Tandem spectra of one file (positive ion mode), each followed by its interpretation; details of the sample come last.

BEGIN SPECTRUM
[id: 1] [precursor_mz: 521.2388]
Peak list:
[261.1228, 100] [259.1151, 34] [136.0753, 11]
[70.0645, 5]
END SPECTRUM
Ion formula probably C28H33N4O6+. Class: Carboxylic acids and derivatives. It comes off at 1.2 min.
Annotated peaks: 261.1228 C14H17N2O3+ | 259.1151 C12H19O6+ | 136.0753 C8H10NO+ | 70.0645 C4H8N+

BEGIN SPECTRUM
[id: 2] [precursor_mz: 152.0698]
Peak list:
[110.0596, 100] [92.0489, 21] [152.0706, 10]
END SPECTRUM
C8H10NO2+; most likely C8H9NO2 as [M+H]+. No structure assigned. It comes off at 1.6 min.
Annotated peaks: 152.0706 precursor | 110.0596 C6H8NO+ (C2H2O lost) | 92.0489 C6H6N+ (C2H4O2 lost)
Ranked candidates for C8H9NO2 [M+H]+: Acetaminophen, CC(=O)Nc1ccc(O)cc1, p=0.43 | 2-Acetamidophenol, CC(=O)Nc1ccccc1O, p=0.18 | something else, p=0.39

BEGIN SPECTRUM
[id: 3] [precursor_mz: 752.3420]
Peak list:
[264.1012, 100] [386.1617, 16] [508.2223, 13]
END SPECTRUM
C35H51N7NaO8S+; most likely C35H51N7O8S as [M+Na]+. No structure assigned. Another ion of the same compound would help confirm this. It comes off at 4.6 min.

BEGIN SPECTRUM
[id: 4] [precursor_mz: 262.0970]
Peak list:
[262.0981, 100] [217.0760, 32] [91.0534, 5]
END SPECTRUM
C16H12N3O+; most likely C16H11N3O as [M+H]+. No structure assigned. It comes off at 4.7 min.
Annotated peaks: 262.0981 precursor | 217.0760 C15H9N2+ (CH3NO lost) | 91.0534 C7H7+

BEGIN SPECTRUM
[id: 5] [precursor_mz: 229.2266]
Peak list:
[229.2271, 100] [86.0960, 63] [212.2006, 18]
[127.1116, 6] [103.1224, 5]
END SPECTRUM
Tentatively N-(5-aminopentyl)octanamide, CCCCCCCC(=O)NCCCCCN or a related isomer (C13H28N2O, [M+H]+). This structure is predicted, not taken from a compound database. Class: Carboximidic acids and derivatives. It comes off at 6.0 min.
Annotated peaks: 229.2271 precursor | 212.2006 C13H26NO+ (NH3 lost) | 127.1116 C8H15O+ | 103.1224 C5H15N2+ | 86.0960 C5H12N+
Ranked candidates for C13H28N2O [M+H]+: N-(5-aminopentyl)octanamide, CCCCCCCC(=O)NCCCCCN (in silico), p=0.72 | something else, p=0.28

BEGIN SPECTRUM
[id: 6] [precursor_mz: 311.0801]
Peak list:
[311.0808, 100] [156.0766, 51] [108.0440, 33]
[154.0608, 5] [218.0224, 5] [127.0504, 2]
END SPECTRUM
[M+H]+ of C12H14N4O4S, probably Sulfadimethoxine, COc1cc(NS(=O)(=O)c2ccc(N)cc2)nc(OC)n1. Class: Benzene and substituted derivatives. It comes off at 6.1 min.
Annotated peaks: 311.0808 precursor | 218.0224 C6H8N3O4S+ (piece *S(=O)(=O)Nc1cc(OC)nc(OC)n1) | 156.0766 C6H10N3O2+ (piece *Nc1cc(OC)nc(OC)n1) | 154.0608 C6H8N3O2+ (piece *Nc1cc(OC)nc(OC)n1) | 127.0504 C5H7N2O2+ | 108.0440 C6H6NO+
Ranked candidates for C12H14N4O4S [M+H]+: Sulfadimethoxine, COc1cc(NS(=O)(=O)c2ccc(N)cc2)nc(OC)n1, p=0.81 | Sulfadoxine, COc1ncnc(NS(=O)(=O)c2ccc(N)cc2)c1OC, p=0.10 | sulphamoprine, COc1cc(OC)nc(NS(=O)(=O)c2ccc(N)cc2)n1, p=0.06 | something else, p=0.03

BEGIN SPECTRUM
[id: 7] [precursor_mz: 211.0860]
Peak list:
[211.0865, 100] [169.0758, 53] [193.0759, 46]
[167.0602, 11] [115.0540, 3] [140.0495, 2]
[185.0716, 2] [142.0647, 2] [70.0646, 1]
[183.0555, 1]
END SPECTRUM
[M+H]+ of C13H10N2O, probably 1-acetyl beta carboline, CC(=O)c1nccc2c1[nH]c1ccccc12. It comes off at 7.7 min.
Annotated peaks: 211.0865 precursor | 193.0759 C13H9N2+ (H2O lost) | 169.0758 C11H9N2+ (C2H2O lost) | 167.0602 C11H7N2+ (C2H4O lost) | 115.0540 C9H7+ (C4H4N2O lost)
Ranked candidates for C13H10N2O [M+H]+: 1-acetyl beta carboline, CC(=O)c1nccc2c1[nH]c1ccccc12, p=0.74 | 1-(3H-benzo[e]benzimidazol-2-yl)ethanone, CC(=O)c1nc2c(ccc3ccccc32)[nH]1, p=0.05 | something else, p=0.21

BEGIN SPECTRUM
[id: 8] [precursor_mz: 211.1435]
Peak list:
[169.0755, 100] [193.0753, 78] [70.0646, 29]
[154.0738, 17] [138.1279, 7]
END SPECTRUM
Ion formula probably C11H19N2O2+. It comes off at 7.8 min.

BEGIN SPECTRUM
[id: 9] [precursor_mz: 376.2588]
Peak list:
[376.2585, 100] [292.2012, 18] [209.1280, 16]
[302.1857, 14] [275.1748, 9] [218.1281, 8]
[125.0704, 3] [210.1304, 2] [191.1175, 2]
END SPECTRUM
Tentatively CC(C)(C)C(=O)Nc1cc(NC(=O)C(C)(C)C)cc(NC(=O)C(C)(C)C)c1 (C21H33N3O3, [M+H]+). Class: Benzene and substituted derivatives. It comes off at 9.4 min.
Annotated peaks: 376.2585 precursor | 302.1857 C17H24N3O2+ (C4H10O lost) | 292.2012 C16H26N3O2+ (C5H8O lost) | 275.1748 C16H23N2O2+ | 218.1281 C12H16N3O+ | 209.1280 C11H17N2O2+ | 191.1175 C11H15N2O+ | 125.0704 C6H9N2O+
Ranked candidates for C21H33N3O3 [M+H]+: CC(C)(C)C(=O)Nc1cc(NC(=O)C(C)(C)C)cc(NC(=O)C(C)(C)C)c1, p=0.69 | something else, p=0.31

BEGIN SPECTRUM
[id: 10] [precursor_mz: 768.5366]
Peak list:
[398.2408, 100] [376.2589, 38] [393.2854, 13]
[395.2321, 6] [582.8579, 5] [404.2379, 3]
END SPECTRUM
Ion formula probably C42H70N7O6+. Another ion of the same compound would help confirm this. It comes off at 9.5 min.

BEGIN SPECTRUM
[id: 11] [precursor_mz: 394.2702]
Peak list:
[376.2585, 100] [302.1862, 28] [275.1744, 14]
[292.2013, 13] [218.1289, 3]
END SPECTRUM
C21H36N3O4+; most likely C21H35N3O4 as [M+H]+. No structure assigned. It comes off at 9.6 min.
Annotated peaks: 376.2585 C21H34N3O3+ (H2O lost) | 292.2013 C16H26N3O2+ | 275.1744 C16H23N2O2+
Ranked candidates for C21H35N3O4 [M+H]+: CC(C)(C)C(=O)NCC1OC(Cc2cc(CN3CCCCC3)on2)CCC1O (in silico), p=0.10 | something else, p=0.90

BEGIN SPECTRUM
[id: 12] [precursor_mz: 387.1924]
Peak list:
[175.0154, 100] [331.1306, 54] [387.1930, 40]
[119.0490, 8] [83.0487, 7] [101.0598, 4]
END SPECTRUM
Ion formula probably C21H27N2O5+. This scan alone may not settle the call. It comes off at 10.0 min.

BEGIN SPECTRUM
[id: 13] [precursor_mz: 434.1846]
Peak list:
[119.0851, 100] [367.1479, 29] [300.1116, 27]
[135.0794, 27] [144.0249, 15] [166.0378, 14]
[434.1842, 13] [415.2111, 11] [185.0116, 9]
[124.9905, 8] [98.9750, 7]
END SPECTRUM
Not annotated. It comes off at 10.2 min.

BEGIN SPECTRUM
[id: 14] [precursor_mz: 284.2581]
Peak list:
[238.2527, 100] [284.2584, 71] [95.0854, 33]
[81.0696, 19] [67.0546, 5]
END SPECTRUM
C17H34NO2+; most likely C17H33NO2 as [M+H]+. No structure assigned. It comes off at 10.6 min.
Annotated peaks: 284.2584 precursor | 238.2527 C16H32N+ (CH2O2 lost) | 95.0854 C7H11+ | 81.0696 C6H9+ | 67.0546 C5H7+
Ranked candidates for C17H33NO2 [M+H]+: 4-methyl-2-(undec-10-enylamino)pentanoic acid, C=CCCCCCCCCCNC(CC(C)C)C(=O)O, p=0.11 | something else, p=0.89

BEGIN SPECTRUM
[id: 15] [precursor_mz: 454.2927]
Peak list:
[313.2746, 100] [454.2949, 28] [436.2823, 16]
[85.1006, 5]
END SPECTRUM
Probably LPE 16:0, C21H44NO7P, as [M+H]+. It comes off at 11.6 min.
Annotated peaks: 454.2949 precursor | 436.2823 C21H43NO6P+ (H2O lost) | 313.2746 C19H37O3+ | 85.1006 C6H13+

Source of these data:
Sample origin: Burkholderia cenocepacia
Instrument: impact II
Preparation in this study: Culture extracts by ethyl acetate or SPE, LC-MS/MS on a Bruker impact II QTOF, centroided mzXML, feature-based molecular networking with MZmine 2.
Strain: K562
Treatment: untreated control
Time: 48 h
Medium: LB
Extract: ethyl acetate
Data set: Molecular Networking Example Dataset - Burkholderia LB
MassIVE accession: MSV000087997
